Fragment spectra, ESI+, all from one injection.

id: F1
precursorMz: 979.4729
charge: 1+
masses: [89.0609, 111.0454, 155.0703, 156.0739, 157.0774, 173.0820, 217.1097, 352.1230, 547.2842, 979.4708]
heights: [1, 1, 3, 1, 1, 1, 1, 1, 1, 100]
Best ion formula, uncertain: C44H76NaO22+. This ion alone may not settle the call. Estimated probability 0.83. tR 5.0 min.
Peak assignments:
89.0609 C4H9O2+
111.0454 C6H7O2+
217.1097 C10H17O5+
547.2842 C28H44NaO9+
979.4708 C44H76NaO22+ (precursor)

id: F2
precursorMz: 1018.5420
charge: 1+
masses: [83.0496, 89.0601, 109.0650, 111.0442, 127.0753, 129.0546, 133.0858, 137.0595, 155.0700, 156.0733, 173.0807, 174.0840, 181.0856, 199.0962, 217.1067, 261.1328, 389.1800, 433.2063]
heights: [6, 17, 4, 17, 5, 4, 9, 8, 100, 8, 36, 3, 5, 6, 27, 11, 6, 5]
Best ion formula, uncertain: C46H84NO23+. Estimated probability 0.58. tR 5.0 min.
Peak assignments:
83.0496 C5H7O+
89.0601 C4H9O2+
111.0442 C6H7O2+
127.0753 C7H11O2+
137.0595 C8H9O2+
181.0856 C10H13O3+
199.0962 C10H15O4+
217.1067 C10H17O5+
261.1328 C12H21O6+
389.1800 C18H29O9+

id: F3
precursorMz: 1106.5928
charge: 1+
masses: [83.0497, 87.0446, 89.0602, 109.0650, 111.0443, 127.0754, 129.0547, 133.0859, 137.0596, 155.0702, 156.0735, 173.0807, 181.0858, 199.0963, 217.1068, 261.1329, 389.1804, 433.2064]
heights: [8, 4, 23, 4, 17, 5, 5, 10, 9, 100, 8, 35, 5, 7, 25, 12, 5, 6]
Ion C50H92NO25+, likely [M+NH4]+ of C50H88O25; structure open. Estimated probability 0.77. tR 5.0 min.
Peak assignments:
83.0497 C5H7O+
87.0446 C4H7O2+
89.0602 C4H9O2+
109.0650 C7H9O+
111.0443 C6H7O2+
127.0754 C7H11O2+
129.0547 C6H9O3+
137.0596 C8H9O2+
181.0858 C10H13O3+
199.0963 C10H15O4+
217.1068 C10H17O5+
261.1329 C12H21O6+
389.1804 C18H29O9+

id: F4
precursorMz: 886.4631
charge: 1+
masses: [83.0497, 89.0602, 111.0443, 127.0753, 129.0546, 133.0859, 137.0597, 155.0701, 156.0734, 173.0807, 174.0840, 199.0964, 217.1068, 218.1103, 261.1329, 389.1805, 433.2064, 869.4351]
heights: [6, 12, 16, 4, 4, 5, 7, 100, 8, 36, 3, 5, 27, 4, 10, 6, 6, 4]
Best ion formula, uncertain: C40H72NO20+. Estimated probability 0.84. tR 5.0 min.
Peak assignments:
83.0497 C5H7O+
89.0602 C4H9O2+
111.0443 C6H7O2+
127.0753 C7H11O2+
137.0597 C8H9O2+
199.0964 C10H15O4+
217.1068 C10H17O5+
261.1329 C12H21O6+
389.1805 C18H29O9+
869.4351 C40H69O20+

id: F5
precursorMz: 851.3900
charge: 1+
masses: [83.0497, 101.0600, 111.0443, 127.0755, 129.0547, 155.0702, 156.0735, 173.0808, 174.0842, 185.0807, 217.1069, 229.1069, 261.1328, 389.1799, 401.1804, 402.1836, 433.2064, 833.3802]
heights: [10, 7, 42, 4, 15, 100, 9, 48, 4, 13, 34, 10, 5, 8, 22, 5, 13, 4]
Best ion formula, uncertain: C39H63O20+. Estimated probability 0.69. tR 5.1 min.
Peak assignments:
83.0497 C5H7O+
101.0600 C5H9O2+
111.0443 C6H7O2+
127.0755 C7H11O2+
129.0547 C6H9O3+
185.0807 C9H13O4+
217.1069 C10H17O5+
229.1069 C11H17O5+
261.1328 C12H21O6+
389.1799 C18H29O9+
401.1804 C19H29O9+
833.3802 C39H61O19+

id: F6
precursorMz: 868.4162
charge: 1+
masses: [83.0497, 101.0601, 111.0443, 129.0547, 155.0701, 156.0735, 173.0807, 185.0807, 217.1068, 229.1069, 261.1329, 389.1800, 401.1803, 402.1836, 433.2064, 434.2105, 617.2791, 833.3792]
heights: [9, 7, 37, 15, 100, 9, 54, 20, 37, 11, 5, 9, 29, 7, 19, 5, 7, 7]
Best ion formula, uncertain: C39H66NO20+. Estimated probability 0.85. tR 5.1 min.
Peak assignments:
83.0497 C5H7O+
101.0601 C5H9O2+
111.0443 C6H7O2+
129.0547 C6H9O3+
185.0807 C9H13O4+
217.1068 C10H17O5+
229.1069 C11H17O5+
261.1329 C12H21O6+
389.1800 C18H29O9+
401.1803 C19H29O9+
617.2791 C29H45O14+
833.3792 C39H61O19+

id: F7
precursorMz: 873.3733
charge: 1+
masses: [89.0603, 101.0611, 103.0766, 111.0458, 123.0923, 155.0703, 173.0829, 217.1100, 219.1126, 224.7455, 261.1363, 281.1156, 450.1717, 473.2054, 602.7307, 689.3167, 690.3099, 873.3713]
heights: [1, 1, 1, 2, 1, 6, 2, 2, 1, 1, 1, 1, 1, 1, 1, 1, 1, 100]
Best ion formula, uncertain: C39H62NaO20+. This ion alone may not settle the call. Estimated probability 0.83. tR 5.1 min.
Peak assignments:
89.0603 C4H9O2+
101.0611 C5H9O2+
103.0766 C5H11O2+
111.0458 C6H7O2+
261.1363 C12H21O6+
873.3713 C39H62NaO20+ (precursor)

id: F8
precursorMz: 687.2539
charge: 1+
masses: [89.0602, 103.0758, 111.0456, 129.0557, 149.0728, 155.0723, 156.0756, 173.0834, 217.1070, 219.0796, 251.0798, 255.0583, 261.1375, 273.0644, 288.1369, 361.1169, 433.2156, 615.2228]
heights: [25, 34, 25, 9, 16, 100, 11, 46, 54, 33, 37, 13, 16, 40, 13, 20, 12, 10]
Low-mass fragments fit 111.0456 C6H7O2+, 89.0602 C4H9O2+. tR 5.1 min.

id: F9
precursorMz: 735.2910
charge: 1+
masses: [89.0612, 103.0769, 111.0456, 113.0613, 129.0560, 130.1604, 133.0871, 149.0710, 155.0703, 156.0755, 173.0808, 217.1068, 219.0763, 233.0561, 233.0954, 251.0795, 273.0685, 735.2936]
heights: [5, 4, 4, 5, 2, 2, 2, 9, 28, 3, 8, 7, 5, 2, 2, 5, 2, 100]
Low-mass fragments fit 130.1604 C8H20N+, 113.0613 C6H9O2+, 111.0456 C6H7O2+, 103.0769 C5H11O2+, 89.0612 C4H9O2+. tR 5.1 min.

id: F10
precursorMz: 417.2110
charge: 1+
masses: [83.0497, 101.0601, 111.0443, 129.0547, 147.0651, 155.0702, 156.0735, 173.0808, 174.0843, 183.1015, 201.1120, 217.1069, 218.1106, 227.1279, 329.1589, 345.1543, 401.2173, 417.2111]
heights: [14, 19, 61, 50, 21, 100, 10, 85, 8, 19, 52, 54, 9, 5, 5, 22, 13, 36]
Best ion formula, uncertain: C20H33O9+. May be an in-source fragment. Estimated probability 0.89. tR 5.1 min.
Peak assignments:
83.0497 C5H7O+
101.0601 C5H9O2+
111.0443 C6H7O2+
129.0547 C6H9O3+
147.0651 C6H11O4+
183.1015 C10H15O3+
201.1120 C10H17O4+
217.1069 C10H17O5+
227.1279 C12H19O4+
329.1589 C16H25O7+
345.1543 C16H25O8+
417.2111 C20H33O9+ (precursor)

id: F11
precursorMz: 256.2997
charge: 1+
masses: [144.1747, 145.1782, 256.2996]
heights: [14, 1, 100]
The ion is C17H38N+. Class: Organonitrogen compounds. Estimated probability 1.00. tR 5.1 min.
Peak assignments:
144.1747 C9H22N+
256.2996 C17H38N+ (precursor)

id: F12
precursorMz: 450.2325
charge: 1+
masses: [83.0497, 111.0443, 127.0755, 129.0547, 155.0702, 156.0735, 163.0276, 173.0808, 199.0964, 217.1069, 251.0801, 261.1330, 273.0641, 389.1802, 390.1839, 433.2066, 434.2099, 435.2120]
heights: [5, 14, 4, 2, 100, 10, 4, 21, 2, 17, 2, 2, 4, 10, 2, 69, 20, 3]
Likely 1,4,7,14,17,20-hexaoxacyclohexacosane-8,13,21,26-tetrone, O=C1CCCCC(=O)OCCOCCOC(=O)CCCCC(=O)OCCOCCO1 (C20H32O10, [M+NH4]+). Class: Carboxylic acids and derivatives. Estimated probability 0.74. tR 5.1 min.
Peak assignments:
83.0497 C5H7O+
111.0443 C6H7O2+
217.1069 C10H17O5+
389.1802 C18H29O9+
433.2066 C20H33O10+
Candidates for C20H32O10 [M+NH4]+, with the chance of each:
1,4,7,14,17,20-hexaoxacyclohexacosane-8,13,21,26-tetrone, O=C1CCCCC(=O)OCCOCCOC(=O)CCCCC(=O)OCCOCCO1 (74%)
none of these (26%)

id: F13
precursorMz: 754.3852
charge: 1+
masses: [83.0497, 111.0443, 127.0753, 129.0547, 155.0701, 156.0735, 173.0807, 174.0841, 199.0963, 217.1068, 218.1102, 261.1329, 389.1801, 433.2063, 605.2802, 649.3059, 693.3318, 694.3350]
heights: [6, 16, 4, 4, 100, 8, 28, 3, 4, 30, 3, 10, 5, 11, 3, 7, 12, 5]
Ion C34H60NO17+, likely [M+NH4]+ of C34H56O17; structure open. Estimated probability 0.84. tR 5.1 min.
Peak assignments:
83.0497 C5H7O+
111.0443 C6H7O2+
129.0547 C6H9O3+
217.1068 C10H17O5+
261.1329 C12H21O6+
389.1801 C18H29O9+
433.2063 C20H33O10+
649.3059 C30H49O15+
693.3318 C32H53O16+

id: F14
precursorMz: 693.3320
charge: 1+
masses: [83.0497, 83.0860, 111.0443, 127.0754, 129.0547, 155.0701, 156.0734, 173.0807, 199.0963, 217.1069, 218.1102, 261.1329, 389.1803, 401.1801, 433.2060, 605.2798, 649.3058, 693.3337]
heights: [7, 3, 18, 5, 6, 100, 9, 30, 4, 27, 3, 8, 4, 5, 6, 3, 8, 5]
Ion C32H53O16+, likely [M+H]+ of C32H52O16; structure open. Estimated probability 0.77. tR 5.2 min.
Peak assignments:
83.0497 C5H7O+
111.0443 C6H7O2+
127.0754 C7H11O2+
129.0547 C6H9O3+
217.1069 C10H17O5+
261.1329 C12H21O6+
389.1803 C18H29O9+
401.1801 C19H29O9+
433.2060 C20H33O10+
649.3058 C30H49O15+
693.3337 C32H53O16+ (precursor)

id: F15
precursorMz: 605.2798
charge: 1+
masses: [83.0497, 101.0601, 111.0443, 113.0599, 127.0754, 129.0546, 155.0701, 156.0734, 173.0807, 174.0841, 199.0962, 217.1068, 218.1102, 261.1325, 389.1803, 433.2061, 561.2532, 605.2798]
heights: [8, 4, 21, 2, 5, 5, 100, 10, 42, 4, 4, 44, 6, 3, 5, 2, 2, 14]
Ion C28H45O14+, likely [M+H]+ of C28H44O14; structure open. Estimated probability 0.71. tR 5.2 min.
Peak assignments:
83.0497 C5H7O+
111.0443 C6H7O2+
127.0754 C7H11O2+
129.0546 C6H9O3+
217.1068 C10H17O5+
389.1803 C18H29O9+
605.2798 C28H45O14+ (precursor)

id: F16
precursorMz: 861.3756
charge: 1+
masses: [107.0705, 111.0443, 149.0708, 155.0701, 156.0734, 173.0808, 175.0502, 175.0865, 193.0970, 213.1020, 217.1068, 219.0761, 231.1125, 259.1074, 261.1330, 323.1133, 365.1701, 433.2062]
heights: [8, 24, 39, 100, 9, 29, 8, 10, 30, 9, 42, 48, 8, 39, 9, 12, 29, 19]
Low-mass fragments fit 107.0705 C4H11O3+. tR 5.2 min.

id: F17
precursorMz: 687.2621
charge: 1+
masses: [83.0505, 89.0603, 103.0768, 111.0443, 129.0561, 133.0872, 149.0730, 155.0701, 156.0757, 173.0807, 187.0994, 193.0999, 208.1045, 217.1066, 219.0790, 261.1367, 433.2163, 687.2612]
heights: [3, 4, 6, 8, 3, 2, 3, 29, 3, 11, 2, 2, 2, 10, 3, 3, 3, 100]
Ion C30H48KO15+, likely [M+K]+ of C30H48O15; structure open. Class: Carboxylic acids and derivatives. This ion alone may not settle the call. Estimated probability 0.89. tR 5.2 min.
Peak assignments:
83.0505 C5H7O+
89.0603 C4H9O2+
103.0768 C5H11O2+
111.0443 C6H7O2+
129.0561 C6H9O3+
149.0730 C8H14K+
217.1066 C10H17O5+
687.2612 C30H48KO15+ (precursor)

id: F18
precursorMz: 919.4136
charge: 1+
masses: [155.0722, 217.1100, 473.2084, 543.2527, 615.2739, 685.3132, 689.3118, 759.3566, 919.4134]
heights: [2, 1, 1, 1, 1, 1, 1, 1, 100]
Ion C41H68NaO21+, likely [M+Na]+ of C41H68O21; structure open. This ion alone may not settle the call. Estimated probability 0.84. tR 5.2 min.
Peak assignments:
543.2527 C28H40NaO9+
615.2739 C22H47O19+
689.3118 C25H53O21+
919.4134 C41H68NaO21+ (precursor)

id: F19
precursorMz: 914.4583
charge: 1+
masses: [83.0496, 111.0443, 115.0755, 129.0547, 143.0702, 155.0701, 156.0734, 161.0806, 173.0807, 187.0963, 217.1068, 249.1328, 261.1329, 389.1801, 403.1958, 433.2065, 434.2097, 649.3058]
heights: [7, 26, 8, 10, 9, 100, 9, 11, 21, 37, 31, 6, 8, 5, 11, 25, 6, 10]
Ion C41H72NO21+, likely [M+NH4]+ of C41H68O21; structure open. Estimated probability 0.90. tR 5.2 min.
Peak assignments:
83.0496 C5H7O+
111.0443 C6H7O2+
115.0755 C6H11O2+
129.0547 C6H9O3+
143.0702 C7H11O3+
161.0806 C7H13O4+
187.0963 C9H15O4+
217.1068 C10H17O5+
249.1328 C11H21O6+
261.1329 C12H21O6+
389.1801 C18H29O9+
403.1958 C19H31O9+
433.2065 C20H33O10+
649.3058 C30H49O15+

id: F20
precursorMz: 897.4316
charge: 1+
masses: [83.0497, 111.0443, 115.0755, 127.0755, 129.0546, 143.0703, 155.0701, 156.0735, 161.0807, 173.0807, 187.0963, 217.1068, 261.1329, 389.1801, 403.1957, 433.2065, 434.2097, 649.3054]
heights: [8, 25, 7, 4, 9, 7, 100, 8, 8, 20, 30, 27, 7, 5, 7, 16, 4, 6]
Best ion formula, uncertain: C41H69O21+. This ion alone may not settle the call. Estimated probability 0.88. tR 5.2 min.
Peak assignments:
83.0497 C5H7O+
111.0443 C6H7O2+
115.0755 C6H11O2+
129.0546 C6H9O3+
143.0703 C7H11O3+
161.0807 C7H13O4+
187.0963 C9H15O4+
217.1068 C10H17O5+
261.1329 C12H21O6+
389.1801 C18H29O9+
403.1957 C19H31O9+
433.2065 C20H33O10+
649.3054 C30H49O15+

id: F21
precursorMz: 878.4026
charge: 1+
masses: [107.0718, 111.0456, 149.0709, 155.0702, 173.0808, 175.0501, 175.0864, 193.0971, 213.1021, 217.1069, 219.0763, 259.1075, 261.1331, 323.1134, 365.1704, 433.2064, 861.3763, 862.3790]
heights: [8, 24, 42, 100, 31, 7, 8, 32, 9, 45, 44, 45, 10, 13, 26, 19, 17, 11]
Best ion formula, uncertain: C41H60N5O16+. Estimated probability 0.58. tR 5.2 min.
Peak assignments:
107.0718 C4H11O3+
111.0456 C6H7O2+
149.0709 C8H9N2O+
175.0501 C9H7N2O2+
193.0971 C10H13N2O2+
213.1021 C13H13N2O+
219.0763 C11H11N2O3+
259.1075 C14H15N2O3+
861.3763 C41H57N4O16+
862.3790 C40H56N5O16+

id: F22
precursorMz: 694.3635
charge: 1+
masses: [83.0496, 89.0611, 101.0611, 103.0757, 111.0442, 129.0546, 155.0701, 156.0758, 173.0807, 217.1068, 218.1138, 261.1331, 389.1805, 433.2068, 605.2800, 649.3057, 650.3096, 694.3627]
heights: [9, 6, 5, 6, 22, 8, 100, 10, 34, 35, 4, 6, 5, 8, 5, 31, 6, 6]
Mass differences fit C2H7N to 649.3057. Low-mass fragments fit 89.0611 C4H9O2+. tR 5.3 min.

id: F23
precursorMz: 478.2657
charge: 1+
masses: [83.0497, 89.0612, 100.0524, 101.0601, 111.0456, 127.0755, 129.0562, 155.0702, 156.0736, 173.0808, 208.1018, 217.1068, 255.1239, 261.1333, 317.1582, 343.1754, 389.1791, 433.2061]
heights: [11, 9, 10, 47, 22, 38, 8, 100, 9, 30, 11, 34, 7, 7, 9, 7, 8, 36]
Formula candidates: C22H40NO10+ (92% of fragment height). Under C22H40NO10+: assigned ions: 433.2061 C20H33O10+, 389.1791 C18H29O9+, 343.1754 C17H27O7+, 317.1582 C15H25O7+, 261.1333 C12H21O6+, 255.1239 C13H19O5+, 217.1068 C10H17O5+, 129.0562 C6H9O3+, 127.0755 C7H11O2+, 111.0456 C6H7O2+, 101.0601 C5H9O2+, 89.0612 C4H9O2+, 83.0497 C5H7O+. Mass differences fit C2H7N to 433.2061. tR 5.3 min.

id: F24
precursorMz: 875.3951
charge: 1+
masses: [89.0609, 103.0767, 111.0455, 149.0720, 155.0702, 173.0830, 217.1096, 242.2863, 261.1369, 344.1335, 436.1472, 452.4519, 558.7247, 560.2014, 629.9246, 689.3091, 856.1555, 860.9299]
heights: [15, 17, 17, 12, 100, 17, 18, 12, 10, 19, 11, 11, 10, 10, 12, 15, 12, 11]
Best ion formula, uncertain: C39H64NaO20+. This ion alone may not settle the call. Estimated probability 0.73. tR 5.3 min.
Peak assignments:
89.0609 C4H9O2+
103.0767 C5H11O2+
111.0455 C6H7O2+
217.1096 C10H17O5+
689.3091 C32H49O16+

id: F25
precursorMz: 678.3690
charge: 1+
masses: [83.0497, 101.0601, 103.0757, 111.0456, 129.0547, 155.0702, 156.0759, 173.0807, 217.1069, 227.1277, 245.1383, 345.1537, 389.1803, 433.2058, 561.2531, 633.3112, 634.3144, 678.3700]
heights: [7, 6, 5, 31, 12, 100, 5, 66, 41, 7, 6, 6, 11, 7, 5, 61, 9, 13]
Ion C39H52NO9+, likely [M+NH4]+ of C39H48O9; structure open. This scan alone may not settle the call. Estimated probability 0.72. tR 5.3 min.
Peak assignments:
83.0497 C5H7O+
101.0601 C5H9O2+
103.0757 C5H11O2+
111.0456 C6H7O2+
129.0547 C6H9O3+
217.1069 C10H17O5+
227.1277 C12H19O4+
245.1383 C12H21O5+
345.1537 C16H25O8+
389.1803 C18H29O9+
433.2058 C27H29O5+
561.2531 C33H37O8+
633.3112 C37H45O9+
678.3700 C39H52NO9+ (precursor)
Candidates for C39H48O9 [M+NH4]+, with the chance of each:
CC(C)(c1ccc(OCC(O)CO)cc1)c1ccc(OCC(O)COc2ccc(C(C)(C)c3ccc(OCC(O)CO)cc3)cc2)cc1 (39%)
COC(O)COc1ccc(C(C)(C)c2ccc(OCC(O)COc3ccc(C(C)(C)c4ccc(OCC(O)OC)cc4)cc3)cc2)cc1 (6%)
none of these (55%)

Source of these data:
Organism or sample type: Homo sapiens
Acquired on: Q Exactive
Study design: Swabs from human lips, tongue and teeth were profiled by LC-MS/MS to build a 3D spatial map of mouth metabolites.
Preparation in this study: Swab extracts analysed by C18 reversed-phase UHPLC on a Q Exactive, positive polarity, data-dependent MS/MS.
Material: mouth swab
Method: C18 RP-UHPLC, Q Exactive, positive mode
Study: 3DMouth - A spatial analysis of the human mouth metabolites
Tags: Human, Swab, Mouth, Teeth
